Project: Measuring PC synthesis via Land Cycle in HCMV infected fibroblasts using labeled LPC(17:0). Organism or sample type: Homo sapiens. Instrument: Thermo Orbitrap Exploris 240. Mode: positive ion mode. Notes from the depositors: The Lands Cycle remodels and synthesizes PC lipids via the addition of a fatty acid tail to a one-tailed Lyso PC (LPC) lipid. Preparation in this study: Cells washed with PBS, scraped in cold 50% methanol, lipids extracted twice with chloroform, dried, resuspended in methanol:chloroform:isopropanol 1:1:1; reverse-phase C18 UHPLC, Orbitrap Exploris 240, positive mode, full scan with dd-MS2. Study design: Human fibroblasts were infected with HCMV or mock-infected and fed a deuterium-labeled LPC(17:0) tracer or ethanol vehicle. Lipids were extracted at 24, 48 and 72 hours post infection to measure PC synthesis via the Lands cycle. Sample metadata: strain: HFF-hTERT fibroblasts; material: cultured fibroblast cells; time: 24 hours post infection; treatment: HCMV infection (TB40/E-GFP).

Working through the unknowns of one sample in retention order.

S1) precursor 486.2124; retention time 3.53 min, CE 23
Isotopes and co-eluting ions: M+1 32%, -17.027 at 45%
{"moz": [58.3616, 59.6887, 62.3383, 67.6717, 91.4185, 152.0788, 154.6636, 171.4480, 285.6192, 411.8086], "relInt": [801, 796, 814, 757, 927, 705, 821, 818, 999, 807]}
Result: Tentative composition C26H32NO8+. Another ion of the same compound would help confirm this. Much of the strong signal is not assigned to this ion.

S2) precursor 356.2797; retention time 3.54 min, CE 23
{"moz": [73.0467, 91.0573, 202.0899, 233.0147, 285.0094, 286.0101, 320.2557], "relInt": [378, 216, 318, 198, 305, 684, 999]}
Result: Tentative composition C20H38NO4+. A better scan would help confirm this. The spectrum may be mixed.

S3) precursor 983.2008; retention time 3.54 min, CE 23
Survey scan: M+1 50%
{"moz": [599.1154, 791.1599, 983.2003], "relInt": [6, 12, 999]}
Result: [M+Na]+ of C50H40O20, probably O=C1OCCOC(=O)c2ccc(cc2)C(=O)OCCOC(=O)c2ccc(cc2)C(=O)OCCOC(=O)c2ccc(cc2)C(=O)OCCOC(=O)c2ccc(cc2)C(=O)OCCOC(=O)c2ccc1cc2. Another ion of the same compound would help confirm this.
Peak assignments: 599.1154 = C30H24NaO12+; 983.2003 = C50H40NaO20+ precursor
